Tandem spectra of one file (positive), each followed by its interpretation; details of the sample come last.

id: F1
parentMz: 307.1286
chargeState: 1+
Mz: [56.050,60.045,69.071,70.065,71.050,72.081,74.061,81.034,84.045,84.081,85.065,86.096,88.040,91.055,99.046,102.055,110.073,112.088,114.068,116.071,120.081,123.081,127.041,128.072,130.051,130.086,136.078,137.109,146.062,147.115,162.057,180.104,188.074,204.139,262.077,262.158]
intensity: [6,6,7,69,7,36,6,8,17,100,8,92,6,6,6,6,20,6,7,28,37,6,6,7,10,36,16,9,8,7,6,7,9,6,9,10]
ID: Tentatively CC(O)C(NC(Cc1c[nH]c2ccccc12)C(=O)O)C(=O)O or a related isomer (C15H18N2O5, [M+H]+). Confidence 0.51. Eluted at 1.3 min.
Candidates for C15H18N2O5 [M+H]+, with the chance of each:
  CC(O)C(NC(Cc1c[nH]c2ccccc12)C(=O)O)C(=O)O (0.36)
  none of these (0.64)
Peaks:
  56.050 = C3H6N+
  60.045 = C2H6NO+
  69.071 = C5H9+
  70.065 = C4H8N+
  71.050 = C4H7O+
  72.081 = C4H10N+
  74.061 = C3H8NO+
  81.034 = C5H5O+
  84.045 = C4H6NO+
  84.081 = C5H10N+
  85.065 = C5H9O+
  86.096 = C5H12N+
  88.040 = C3H6NO2+
  91.055 = C7H7+
  99.046 = C5H7O2+
  102.055 = C4H8NO2+
  116.071 = C5H10NO2+ loss of C10H9NO3
  120.081 = C8H10N+ loss of C7H9NO5
  123.081 = C8H11O+ loss of C7H8N2O4
  128.072 = C6H10NO2+ loss of C9H9NO3
  130.051 = C5H8NO3+ loss of C10H11NO2
  130.086 = C6H12NO2+ loss of C9H7NO3
  137.109 = C8H13N2+ loss of C7H6O5
  204.139 = C13H18NO+ loss of C2HNO4

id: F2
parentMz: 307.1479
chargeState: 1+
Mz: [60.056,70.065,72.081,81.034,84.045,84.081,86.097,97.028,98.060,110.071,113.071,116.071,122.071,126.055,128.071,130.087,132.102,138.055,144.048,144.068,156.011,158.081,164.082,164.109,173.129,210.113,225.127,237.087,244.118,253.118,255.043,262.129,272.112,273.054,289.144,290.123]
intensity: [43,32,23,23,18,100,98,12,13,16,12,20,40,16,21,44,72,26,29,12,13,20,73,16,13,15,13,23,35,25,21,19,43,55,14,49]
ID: Likely formula C12H22N2O7 ([M+H]+, ion C12H23N2O7+). This scan alone may not settle the call. Confidence 0.76. Eluted at 0.4 min.
Peaks:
  70.065 = C4H8N+
  72.081 = C4H10N+
  81.034 = C5H5O+
  84.045 = C4H6NO+
  84.081 = C5H10N+
  86.097 = C5H12N+
  97.028 = C5H5O2+
  98.060 = C5H8NO+
  113.071 = C5H9N2O+ loss of C7H14O6
  116.071 = C5H10NO2+ loss of C7H13NO5
  126.055 = C6H8NO2+ loss of C6H15NO5
  128.071 = C6H10NO2+ loss of C6H13NO5
  130.087 = C6H12NO2+ loss of C6H11NO5
  132.102 = C6H14NO2+ loss of C6H9NO5
  138.055 = C7H8NO2+ loss of C5H15NO5
  158.081 = C7H12NO3+ loss of C5H11NO4
  173.129 = C8H17N2O2+ loss of C4H6O5
  210.113 = C11H16NO3+ loss of CH7NO4
  237.087 = C11H13N2O4+ loss of CH10O3
  244.118 = C11H18NO5+ loss of CH5NO2
  253.118 = C12H17N2O4+ loss of 3 H2O
  262.129 = C11H20NO6+ loss of CH3NO
  272.112 = C12H18NO6+ loss of H2O + NH3
  290.123 = C12H20NO7+ loss of NH3

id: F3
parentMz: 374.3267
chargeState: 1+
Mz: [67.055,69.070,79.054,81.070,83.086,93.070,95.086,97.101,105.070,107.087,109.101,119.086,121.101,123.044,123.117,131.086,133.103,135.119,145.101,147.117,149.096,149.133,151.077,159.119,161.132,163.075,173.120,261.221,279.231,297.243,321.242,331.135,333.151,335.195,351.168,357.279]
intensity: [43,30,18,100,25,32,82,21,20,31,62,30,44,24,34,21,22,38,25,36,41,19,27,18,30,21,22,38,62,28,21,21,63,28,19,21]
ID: Likely formula C21H40O4 ([M+NH4]+, ion C21H44NO4+). This scan alone may not settle the call. Confidence 0.83. Eluted at 5.3 min.
Peaks:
  67.055 = C5H7+
  69.070 = C5H9+
  79.054 = C6H7+
  81.070 = C6H9+
  83.086 = C6H11+
  93.070 = C7H9+
  95.086 = C7H11+
  97.101 = C7H13+
  105.070 = C8H9+
  107.087 = C8H11+
  109.101 = C8H13+
  119.086 = C9H11+
  123.044 = C7H7O2+
  123.117 = C9H15+
  131.086 = C10H11+
  145.101 = C11H13+
  147.117 = C11H15+
  149.096 = C10H13O+
  149.133 = C11H17+
  161.132 = C12H17+
  261.221 = C18H29O+ loss of C3H15NO3
  279.231 = C18H31O2+ loss of C3H13NO2
  297.243 = C18H33O3+ loss of C3H11NO

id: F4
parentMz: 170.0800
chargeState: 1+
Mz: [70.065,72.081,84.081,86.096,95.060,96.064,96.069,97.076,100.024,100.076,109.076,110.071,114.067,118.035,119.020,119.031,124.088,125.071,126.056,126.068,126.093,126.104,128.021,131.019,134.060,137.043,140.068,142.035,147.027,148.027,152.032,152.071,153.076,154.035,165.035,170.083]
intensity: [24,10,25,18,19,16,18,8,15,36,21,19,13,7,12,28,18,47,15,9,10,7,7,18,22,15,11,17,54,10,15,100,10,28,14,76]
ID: Likely formula C8H11NO3 ([M+H]+, ion C8H12NO3+). Eluted at 0.4 min.

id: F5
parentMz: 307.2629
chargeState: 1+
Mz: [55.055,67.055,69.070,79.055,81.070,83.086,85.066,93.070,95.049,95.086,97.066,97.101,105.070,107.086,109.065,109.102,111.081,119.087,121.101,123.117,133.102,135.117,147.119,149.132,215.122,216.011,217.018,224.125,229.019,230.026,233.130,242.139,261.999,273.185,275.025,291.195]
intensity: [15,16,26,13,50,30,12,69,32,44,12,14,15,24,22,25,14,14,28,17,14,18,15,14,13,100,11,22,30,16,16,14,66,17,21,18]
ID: Composition C20H35O2+; not identified further. Confidence 0.99. Eluted at 4.0 min.
Peaks:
  55.055 = C4H7+
  67.055 = C5H7+
  69.070 = C5H9+
  79.055 = C6H7+
  81.070 = C6H9+
  83.086 = C6H11+
  85.066 = C5H9O+
  93.070 = C7H9+
  95.049 = C6H7O+
  95.086 = C7H11+
  97.066 = C6H9O+
  97.101 = C7H13+
  105.070 = C8H9+
  107.086 = C8H11+
  109.065 = C7H9O+ loss of C13H26O
  109.102 = C8H13+ loss of C12H22O2
  111.081 = C7H11O+ loss of C13H24O
  119.087 = C9H11+ loss of C11H24O2
  123.117 = C9H15+ loss of C11H20O2
  133.102 = C10H13+ loss of C10H22O2
  135.117 = C10H15+ loss of C10H20O2
  149.132 = C11H17+ loss of C9H18O2

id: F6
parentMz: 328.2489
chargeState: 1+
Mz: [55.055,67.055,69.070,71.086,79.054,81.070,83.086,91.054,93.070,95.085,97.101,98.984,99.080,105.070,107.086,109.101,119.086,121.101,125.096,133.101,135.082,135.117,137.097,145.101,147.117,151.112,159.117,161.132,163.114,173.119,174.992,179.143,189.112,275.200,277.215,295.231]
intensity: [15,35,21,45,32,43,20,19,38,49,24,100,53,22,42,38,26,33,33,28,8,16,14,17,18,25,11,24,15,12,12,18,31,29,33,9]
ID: Composition C18H34NO4+; not identified further. Confidence 0.99. Eluted at 4.7 min.
Peaks:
  55.055 = C4H7+
  67.055 = C5H7+
  69.070 = C5H9+
  71.086 = C5H11+
  79.054 = C6H7+
  81.070 = C6H9+
  83.086 = C6H11+
  91.054 = C7H7+
  93.070 = C7H9+
  95.085 = C7H11+
  97.101 = C7H13+
  99.080 = C6H11O+
  105.070 = C8H9+
  107.086 = C8H11+
  109.101 = C8H13+
  119.086 = C9H11+
  125.096 = C8H13O+
  133.101 = C10H13+ loss of C8H21NO4
  135.117 = C10H15+ loss of C8H19NO4
  137.097 = C9H13O+ loss of C9H21NO3
  145.101 = C11H13+ loss of C7H21NO4
  147.117 = C11H15+ loss of C7H19NO4
  151.112 = C10H15O+ loss of C8H19NO3
  159.117 = C12H15+ loss of C6H19NO4
  161.132 = C12H17+ loss of C6H17NO4
  179.143 = C12H19O+ loss of C6H15NO3
  189.112 = C9H17O4+ loss of C9H17N
  275.200 = C18H27O2+ loss of 2 H2O + NH3

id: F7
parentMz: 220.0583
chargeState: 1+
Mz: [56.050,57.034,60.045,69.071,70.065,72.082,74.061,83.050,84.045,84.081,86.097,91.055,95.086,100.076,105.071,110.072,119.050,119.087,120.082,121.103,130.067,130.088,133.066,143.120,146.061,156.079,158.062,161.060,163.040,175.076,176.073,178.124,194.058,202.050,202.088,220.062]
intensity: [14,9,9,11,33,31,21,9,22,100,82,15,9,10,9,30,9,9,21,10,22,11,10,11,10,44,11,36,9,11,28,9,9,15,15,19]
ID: Likely formula C9H11NO4 ([M+Na]+, ion C9H11NNaO4+). This ion alone may not settle the call. Confidence 0.71. Eluted at 1.5 min.
Peaks:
  56.050 = C3H6N+ loss of C6H5NaO4
  57.034 = C3H5O+ loss of C6H6NNaO3
  60.045 = C2H6NO+ loss of C7H5NaO3
  69.071 = C5H9+ loss of C4H2NNaO4
  70.065 = C4H8N+ loss of C5H3NaO4
  74.061 = C3H8NO+ loss of C6H3NaO3
  83.050 = C5H7O+ loss of C4H4NNaO3
  84.045 = C4H6NO+ loss of C5H5NaO3
  84.081 = C5H10N+ loss of C4HNaO4
  91.055 = C7H7+ loss of C2H4NNaO4
  95.086 = C7H11+ loss of C2NNaO4
  100.076 = C5H10NO+ loss of C4HNaO3
  105.071 = C8H9+ loss of CH2NNaO4
  119.050 = C8H7O+ loss of CH4NNaO3
  133.066 = C9H9O+ loss of H2NNaO3
  146.061 = C9H8NO+ loss of H3NaO3
  163.040 = C9H7O3+ loss of H4NNaO

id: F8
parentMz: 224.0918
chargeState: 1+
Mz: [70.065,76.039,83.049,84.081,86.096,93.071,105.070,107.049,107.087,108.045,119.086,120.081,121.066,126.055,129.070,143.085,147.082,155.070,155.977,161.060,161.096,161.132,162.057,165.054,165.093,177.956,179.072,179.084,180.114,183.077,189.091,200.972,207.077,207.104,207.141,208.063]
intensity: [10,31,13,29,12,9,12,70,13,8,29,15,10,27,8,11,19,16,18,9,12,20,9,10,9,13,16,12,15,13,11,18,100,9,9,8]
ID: Tentative composition C11H14NO4+. Confidence 0.53. Eluted at 1.5 min.
Candidates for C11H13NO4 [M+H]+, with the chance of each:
  2-[3-(4-hydroxyphenyl)propanoylamino]acetic acid, O=C(O)CNC(=O)CCc1ccc(O)cc1 (0.22)
  none of these (0.78)
Peaks:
  70.065 = C4H8N+ loss of C7H6O4
  76.039 = C2H6NO2+ loss of C9H8O2
  83.049 = C5H7O+ loss of C6H7NO3
  84.081 = C5H10N+ loss of C6H4O4
  93.071 = C7H9+ loss of C4H5NO4
  105.070 = C8H9+ loss of C3H5NO4
  107.049 = C7H7O+ loss of C4H7NO3
  107.087 = C8H11+ loss of C3H3NO4
  108.045 = C6H6NO+ loss of C5H8O3
  119.086 = C9H11+ loss of C2H3NO4
  120.081 = C8H10N+ loss of C3H4O4
  121.066 = C8H9O+ loss of C3H5NO3
  126.055 = C6H8NO2+ loss of C5H6O2
  129.070 = C10H9+ loss of CH5NO4
  155.070 = C8H11O3+ loss of C3H3NO
  161.060 = C10H9O2+ loss of CH5NO2
  165.054 = C9H9O3+ loss of C2H5NO
  179.072 = C10H11O3+ loss of CH3NO

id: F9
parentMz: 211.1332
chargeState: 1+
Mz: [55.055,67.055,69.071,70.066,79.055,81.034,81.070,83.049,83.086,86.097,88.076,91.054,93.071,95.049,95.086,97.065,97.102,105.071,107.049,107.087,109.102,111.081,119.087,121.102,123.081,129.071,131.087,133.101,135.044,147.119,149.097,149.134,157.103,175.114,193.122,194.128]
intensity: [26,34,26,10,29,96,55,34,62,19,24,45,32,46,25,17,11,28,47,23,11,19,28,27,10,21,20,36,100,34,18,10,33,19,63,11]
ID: Precursor loses H2O to 193.122, 3 H2O to 157.103, CH2O2 + H2O to 147.119. Low-mass fragments fit 149.134 C11H17+, 109.102 C8H13+, 107.087 C8H11+, 97.102 C7H13+, 95.086 C7H11+, 93.071 C7H9+, 88.076 C4H10NO+, 86.097 C5H12N+, 83.086 C6H11+, 81.070 C6H9+, 79.055 C6H7+, 69.071 C5H9+, 67.055 C5H7+, 55.055 C4H7+. Commonly read as 86.097 (leucine or isoleucine immonium), though other structures fit. Eluted at 4.2 min.

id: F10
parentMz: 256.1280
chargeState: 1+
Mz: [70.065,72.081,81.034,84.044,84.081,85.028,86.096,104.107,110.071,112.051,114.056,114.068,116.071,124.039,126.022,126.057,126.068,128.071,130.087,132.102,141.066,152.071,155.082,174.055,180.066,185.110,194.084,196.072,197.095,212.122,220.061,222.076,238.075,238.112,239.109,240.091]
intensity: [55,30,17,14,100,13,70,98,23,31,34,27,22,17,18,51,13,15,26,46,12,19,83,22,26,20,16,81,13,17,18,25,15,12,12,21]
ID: Tentative composition C11H18N3O4+. This ion alone may not settle the call. Confidence 0.86. Eluted at 0.4 min.
Peaks:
  70.065 = C4H8N+ loss of C7H10N2O4
  72.081 = C4H10N+ loss of C7H8N2O4
  81.034 = C5H5O+ loss of C6H13N3O3
  84.044 = C4H6NO+ loss of C7H12N2O3
  84.081 = C5H10N+ loss of C6H8N2O4
  85.028 = C4H5O2+ loss of C7H13N3O2
  86.096 = C5H12N+ loss of C6H6N2O4
  104.107 = C5H14NO+ loss of C6H4N2O3
  110.071 = C5H8N3+ loss of C6H10O4
  112.051 = C4H6N3O+ loss of C7H12O3
  114.056 = C5H8NO2+ loss of C6H10N2O2
  116.071 = C5H10NO2+ loss of C6H8N2O2
  124.039 = C6H6NO2+ loss of C5H12N2O2
  126.057 = C6H8NO2+ loss of C5H10N2O2
  128.071 = C6H10NO2+ loss of C5H8N2O2
  130.087 = C6H12NO2+ loss of C5H6N2O2
  132.102 = C6H14NO2+ loss of C5H4N2O2
  141.066 = C6H9N2O2+ loss of C5H9NO2
  152.071 = C8H10NO2+ loss of C3H8N2O2
  155.082 = C7H11N2O2+ loss of C4H7NO2
  174.055 = C10H8NO2+ loss of CH10N2O2
  180.066 = C9H10NO3+ loss of C2H8N2O
  196.072 = C8H10N3O3+ loss of C3H8O

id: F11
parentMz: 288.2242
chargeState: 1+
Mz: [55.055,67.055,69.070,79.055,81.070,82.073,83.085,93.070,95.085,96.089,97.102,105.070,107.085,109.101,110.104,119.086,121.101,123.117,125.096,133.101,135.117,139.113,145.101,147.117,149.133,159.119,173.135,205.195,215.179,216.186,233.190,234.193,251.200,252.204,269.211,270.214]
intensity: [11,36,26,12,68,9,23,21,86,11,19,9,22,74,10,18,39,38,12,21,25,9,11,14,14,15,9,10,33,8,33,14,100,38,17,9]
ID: Low-mass fragments fit 83.085 C6H11+, 81.070 C6H9+, 79.055 C6H7+, 69.070 C5H9+, 67.055 C5H7+, 55.055 C4H7+. Eluted at 4.2 min.

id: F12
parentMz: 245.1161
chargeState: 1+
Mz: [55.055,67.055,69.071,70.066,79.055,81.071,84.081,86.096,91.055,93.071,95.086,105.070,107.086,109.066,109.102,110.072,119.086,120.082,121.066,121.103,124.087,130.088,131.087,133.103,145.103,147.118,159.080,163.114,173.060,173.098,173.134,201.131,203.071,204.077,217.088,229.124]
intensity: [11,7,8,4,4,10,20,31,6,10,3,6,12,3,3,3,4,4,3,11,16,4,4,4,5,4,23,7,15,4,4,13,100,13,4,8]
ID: Precursor loses C3H6 to 203.071. Low-mass fragments fit 107.086 C8H11+, 105.070 C8H9+, 93.071 C7H9+, 91.055 C7H7+, 86.096 C5H12N+, 84.081 C5H10N+, 81.071 C6H9+, 69.071 C5H9+, 67.055 C5H7+, 55.055 C4H7+. Commonly read as 86.096 (leucine or isoleucine immonium), 84.081 (lysine or pipecolate immonium), though other structures fit. Eluted at 3.2 min.

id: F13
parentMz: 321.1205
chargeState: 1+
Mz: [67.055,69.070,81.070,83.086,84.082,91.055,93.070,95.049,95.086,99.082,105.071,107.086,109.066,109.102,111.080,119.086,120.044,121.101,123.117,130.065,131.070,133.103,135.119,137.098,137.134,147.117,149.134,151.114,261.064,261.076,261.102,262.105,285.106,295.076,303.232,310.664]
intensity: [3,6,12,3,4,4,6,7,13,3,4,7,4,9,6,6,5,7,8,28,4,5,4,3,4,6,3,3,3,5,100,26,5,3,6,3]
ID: Likely formula C19H16N2O3 ([M+H]+, ion C19H17N2O3+). Confidence 0.82. Eluted at 3.6 min.
Candidates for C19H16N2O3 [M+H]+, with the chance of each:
  CC(=O)CC1(O)c2cc(C)ccc2-n2c1nc1ccccc1c2=O (0.34)
  CC(=O)OC1(Cc2c[nH]c3ccccc23)Nc2ccccc2C1=O (in silico) (0.03)
  none of these (0.63)
Peaks:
  69.070 = C5H9+
  81.070 = C6H9+
  93.070 = C7H9+
  95.049 = C6H7O+
  95.086 = C7H11+
  107.086 = C8H11+
  111.080 = C7H11O+
  119.086 = C9H11+
  120.044 = C7H6NO+
  130.065 = C9H8N+ loss of C10H9NO3
  261.102 = C17H13N2O+ loss of C2H4O2

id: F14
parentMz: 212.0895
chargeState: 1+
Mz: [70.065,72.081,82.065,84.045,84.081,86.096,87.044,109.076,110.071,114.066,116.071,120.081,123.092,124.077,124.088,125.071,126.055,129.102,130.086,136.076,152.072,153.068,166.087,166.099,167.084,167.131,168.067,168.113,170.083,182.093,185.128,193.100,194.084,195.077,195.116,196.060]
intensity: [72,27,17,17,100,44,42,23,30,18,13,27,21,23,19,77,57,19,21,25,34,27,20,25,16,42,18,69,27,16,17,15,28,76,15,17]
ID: Low-mass fragments fit 116.071 C5H10NO2+, 109.076 C6H9N2+, 87.044 C4H7O2+, 86.096 C5H12N+, 84.081 C5H10N+, 84.045 C4H6NO+, 82.065 C5H8N+, 72.081 C4H10N+, 70.065 C4H8N+. Commonly read as 86.096 (leucine or isoleucine immonium), 84.081 (lysine or pipecolate immonium), 84.045 (glutamate or glutamine fragment), though other structures fit. Eluted at 0.5 min.

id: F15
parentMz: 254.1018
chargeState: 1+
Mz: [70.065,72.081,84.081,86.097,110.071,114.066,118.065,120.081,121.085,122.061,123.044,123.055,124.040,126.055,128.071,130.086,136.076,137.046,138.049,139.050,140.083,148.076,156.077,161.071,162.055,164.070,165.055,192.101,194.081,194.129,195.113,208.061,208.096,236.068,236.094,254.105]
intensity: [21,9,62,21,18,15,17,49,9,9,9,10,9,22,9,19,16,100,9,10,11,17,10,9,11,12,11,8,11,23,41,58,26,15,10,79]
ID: Tentative composition C12H16NO5+. Confidence 0.69. Eluted at 0.5 min.
Peaks:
  70.065 = C4H8N+ loss of C8H8O5
  72.081 = C4H10N+ loss of C8H6O5
  84.081 = C5H10N+ loss of C7H6O5
  86.097 = C5H12N+ loss of C7H4O5
  118.065 = C8H8N+ loss of C4H8O5
  120.081 = C8H10N+ loss of C4H6O5
  122.061 = C7H8NO+ loss of C5H8O4
  123.044 = C7H7O2+ loss of C5H9NO3
  124.040 = C6H6NO2+ loss of C6H10O3
  126.055 = C6H8NO2+ loss of C6H8O3
  128.071 = C6H10NO2+ loss of C6H6O3
  130.086 = C6H12NO2+ loss of C6H4O3
  136.076 = C8H10NO+ loss of C4H6O4
  137.046 = C4H9O5+ loss of C8H7N
  148.076 = C9H10NO+ loss of C3H6O4
  162.055 = C9H8NO2+ loss of C3H8O3
  164.070 = C9H10NO2+ loss of C3H6O3
  165.055 = C9H9O3+ loss of C3H7NO2
  192.101 = C11H14NO2+ loss of CH2O3
  194.081 = C10H12NO3+ loss of C2H4O2
  208.061 = C10H10NO4+ loss of C2H6O
  208.096 = C11H14NO3+ loss of CH2O2
  236.094 = C12H14NO4+ loss of H2O
  254.105 = C12H16NO5+ precursor

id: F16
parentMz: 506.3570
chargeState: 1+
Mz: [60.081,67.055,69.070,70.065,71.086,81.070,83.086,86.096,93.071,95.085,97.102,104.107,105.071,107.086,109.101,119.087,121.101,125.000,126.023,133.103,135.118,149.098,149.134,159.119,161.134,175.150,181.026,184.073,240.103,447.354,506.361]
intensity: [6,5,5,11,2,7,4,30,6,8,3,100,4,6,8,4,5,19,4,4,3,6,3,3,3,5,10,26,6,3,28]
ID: Likely the lipid LPC O-18:2 (C26H52NO6P, [M+H]+). This scan alone may not settle the call. Confidence 0.85. Eluted at 5.4 min.
Peaks:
  60.081 = C3H10N+
  67.055 = C5H7+
  69.070 = C5H9+
  70.065 = C4H8N+
  81.070 = C6H9+
  86.096 = C5H12N+
  93.071 = C7H9+
  95.085 = C7H11+
  104.107 = C5H14NO+
  107.086 = C8H11+
  109.101 = C8H13+
  119.087 = C9H11+
  125.000 = C2H6O4P+
  181.026 = C5H10O5P+
  184.073 = C5H15NO4P+
  506.361 = C26H53NO6P+ precursor

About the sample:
Species: Mus musculus
Instrument: Q-Exactive
Preparation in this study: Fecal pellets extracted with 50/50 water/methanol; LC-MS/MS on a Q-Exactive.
Sample metadata: treatment: room air control; extract: 50/50 water/methanol; cage: 11; latitude and longitude as deposited: 32.84 N, 117.26 W; setting: On counter; material: feces; dose: 4 weeks; time: collection 1; genotype: LDLR knockout; medium: high-fat diet
Project: Mouse Fecal Metabolites
Keywords: Mouse, Fecal, Feces
